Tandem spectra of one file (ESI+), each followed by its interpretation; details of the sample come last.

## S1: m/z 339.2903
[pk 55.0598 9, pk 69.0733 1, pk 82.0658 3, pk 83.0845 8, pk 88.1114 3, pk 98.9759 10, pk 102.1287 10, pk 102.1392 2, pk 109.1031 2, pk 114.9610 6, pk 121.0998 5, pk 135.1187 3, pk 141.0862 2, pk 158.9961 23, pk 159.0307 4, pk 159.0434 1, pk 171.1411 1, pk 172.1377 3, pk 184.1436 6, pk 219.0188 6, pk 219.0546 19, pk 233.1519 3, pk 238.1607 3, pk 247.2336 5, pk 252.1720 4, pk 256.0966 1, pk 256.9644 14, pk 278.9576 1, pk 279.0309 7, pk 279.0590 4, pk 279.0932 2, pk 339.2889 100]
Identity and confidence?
Composition C21H39O3+; not identified further. May be an in-source fragment. Observed at 480 s.

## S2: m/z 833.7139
[pk 184.0730 18 = C5H15NO4P+, pk 650.5169 5, pk 650.5854 1, pk 653.6562 1, pk 671.6673 1 = C41H87N2O4+, pk 692.6018 1, pk 774.5112 6, pk 774.5630 1, pk 774.6342 2 = C44H89NO7P+, pk 833.7079 100 = precursor]
Annotation?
C47H98N2O7P+; most likely C47H97N2O7P as [M+H]+. No structure assigned. Observed at 482 s.

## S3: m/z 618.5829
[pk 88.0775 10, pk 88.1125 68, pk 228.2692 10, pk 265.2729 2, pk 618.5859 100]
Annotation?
Tentative formulas, best first: C40H76NO3+ (67% of fragment height). If right, neutral C40H75NO3, [M+H]+. If C40H76NO3+: assigned ions: 228.2692 C15H34N+, 88.1125 C5H14N+. Observed at 491 s.

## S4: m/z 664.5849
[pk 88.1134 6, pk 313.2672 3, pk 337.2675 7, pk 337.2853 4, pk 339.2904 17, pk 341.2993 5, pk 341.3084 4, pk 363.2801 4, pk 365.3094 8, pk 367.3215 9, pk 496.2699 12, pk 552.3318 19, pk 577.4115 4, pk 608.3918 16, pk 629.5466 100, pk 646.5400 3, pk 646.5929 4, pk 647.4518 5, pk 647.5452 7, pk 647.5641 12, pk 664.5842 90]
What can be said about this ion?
Tentative composition C41H78NO5+. This scan alone may not settle the call. Observed at 492 s.

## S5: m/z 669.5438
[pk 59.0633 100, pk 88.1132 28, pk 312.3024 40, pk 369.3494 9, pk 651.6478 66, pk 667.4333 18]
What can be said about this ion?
Composition C41H74NaO5+; not identified further. This ion alone may not settle the call. Observed at 492 s.

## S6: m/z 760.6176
[pk 184.0735 24 = C5H15NO4P+, pk 619.6028 100 = C41H79O3+]
Annotation?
Composition C43H87NO7P+; not identified further. Likely class: Glycerophospholipids. Observed at 494 s.

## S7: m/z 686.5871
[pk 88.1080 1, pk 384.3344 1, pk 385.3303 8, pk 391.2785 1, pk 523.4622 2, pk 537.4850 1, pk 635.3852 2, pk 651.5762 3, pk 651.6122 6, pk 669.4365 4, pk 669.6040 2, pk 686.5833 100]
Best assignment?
Tentative composition C42H81KNO3+. This ion alone may not settle the call. Observed at 509 s.

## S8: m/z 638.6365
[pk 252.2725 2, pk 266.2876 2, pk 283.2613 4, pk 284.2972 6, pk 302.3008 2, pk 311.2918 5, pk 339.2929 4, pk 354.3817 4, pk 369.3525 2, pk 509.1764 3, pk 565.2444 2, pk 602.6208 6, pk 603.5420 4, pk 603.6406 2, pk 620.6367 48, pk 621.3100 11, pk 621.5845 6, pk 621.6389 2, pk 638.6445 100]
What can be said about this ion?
Tentative composition C41H82NO3+. What was isolated is the M+2 isotope of that ion. Observed at 532 s.

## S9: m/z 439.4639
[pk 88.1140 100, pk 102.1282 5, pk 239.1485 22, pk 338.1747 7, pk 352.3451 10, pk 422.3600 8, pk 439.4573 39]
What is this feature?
Tentative composition C28H59N2O+. This scan alone may not settle the call. Observed at 534 s.

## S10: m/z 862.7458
[pk 261.2223 4 = C18H29O+, pk 545.4552 9 = C35H61O4+, pk 547.4741 13 = C35H63O4+, pk 549.4881 18 = C35H65O4+, pk 563.4627 4, pk 565.4879 6, pk 571.4684 17, pk 573.4879 18 = C37H65O4+, pk 575.5112 14, pk 589.4823 4, pk 599.4875 4 = C35H67O7+, pk 599.5186 5, pk 601.5280 3, pk 761.5881 4, pk 802.4766 5, pk 809.6964 10, pk 809.7291 4, pk 827.7160 95 = C53H95O6+, pk 845.7267 7 = C53H97O7+, pk 862.7490 100 = precursor]
Annotation?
C53H100NO7+; most likely C53H96O7 as [M+NH4]+. No structure assigned. Observed at 535 s.

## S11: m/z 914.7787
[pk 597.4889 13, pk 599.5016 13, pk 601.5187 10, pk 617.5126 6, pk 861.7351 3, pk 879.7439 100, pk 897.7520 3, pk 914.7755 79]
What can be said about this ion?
Losses from the precursor: H2O + NH3 to 879.7439. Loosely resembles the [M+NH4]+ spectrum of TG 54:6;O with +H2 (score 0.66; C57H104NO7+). Observed at 544 s.

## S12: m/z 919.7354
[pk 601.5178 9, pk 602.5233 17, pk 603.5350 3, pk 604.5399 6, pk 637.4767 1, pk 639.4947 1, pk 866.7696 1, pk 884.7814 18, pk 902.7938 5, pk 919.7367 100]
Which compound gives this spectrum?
Composition C57H100NaO7+; not identified further. Likely class: Glycerolipids. This ion alone may not settle the call. Observed at 563 s.

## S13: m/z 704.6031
[pk 161.1328 3, pk 184.0710 4, pk 301.2164 6 = C20H29O2+, pk 319.2268 3, pk 367.3359 3, pk 369.3520 100 = C27H45+, pk 669.6713 4, pk 687.5717 13 = C47H75O3+, pk 704.6002 66 = precursor]
What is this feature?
Probably CE 20:5;O, C47H74O3, as [M+NH4]+. Observed at 570 s.

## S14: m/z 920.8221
[pk 263.2401 4, pk 341.3030 3, pk 467.3645 4, pk 491.3790 3, pk 501.3864 3, pk 573.4756 5 = C33H65O7+, pk 574.4763 4, pk 575.5073 17 = C37H67O4+, pk 599.4934 3, pk 600.5103 8, pk 601.5176 100, pk 603.5331 96 = C39H71O4+, pk 604.5423 7, pk 605.5507 57 = C39H73O4+, pk 619.5322 7 = C39H71O5+, pk 620.5293 6 = C38H70NO5+, pk 621.5356 10, pk 623.4985 4, pk 629.5474 5, pk 631.5699 6 = C41H75O4+, pk 651.5582 3, pk 757.6132 3, pk 764.6451 6 = C46H86NO7+, pk 775.6761 6, pk 860.6270 3, pk 867.7932 6, pk 885.7919 91 = C57H105O6+, pk 903.7078 8, pk 903.7503 6, pk 903.7963 29]
Which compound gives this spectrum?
Composition C57H110NO7+; not identified further. Likely class: Glycerolipids. Observed at 580 s.

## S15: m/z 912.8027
[pk 88.1133 32, pk 551.4921 5, pk 575.4968 5, pk 577.5157 4, pk 599.4976 4, pk 599.5221 3, pk 601.5182 100 = C39H69O4+, pk 613.4987 4, pk 895.7321 17, pk 895.7712 5]
Which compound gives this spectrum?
Tentative composition C58H106NO6+. Observed at 586 s.

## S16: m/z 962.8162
[pk 88.1125 12 = C5H14N+, pk 100.1126 1 = C6H14N+, pk 625.5154 1, pk 927.7815 1 = C62H103O5+, pk 945.7526 1, pk 959.7596 1, pk 962.8196 100 = precursor]
What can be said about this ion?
Tentative composition C62H108NO6+. Observed at 587 s.

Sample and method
Organism: Rattus norvegicus
Study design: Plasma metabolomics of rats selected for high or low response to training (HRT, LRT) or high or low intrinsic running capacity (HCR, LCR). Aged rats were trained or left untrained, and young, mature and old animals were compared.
Material: plasma
Sex: Male
Method: RP LC-QTOF
Time: 14 week of age
Treatment: untrained control
Strain: high capacity runner (HCR)
Dataset: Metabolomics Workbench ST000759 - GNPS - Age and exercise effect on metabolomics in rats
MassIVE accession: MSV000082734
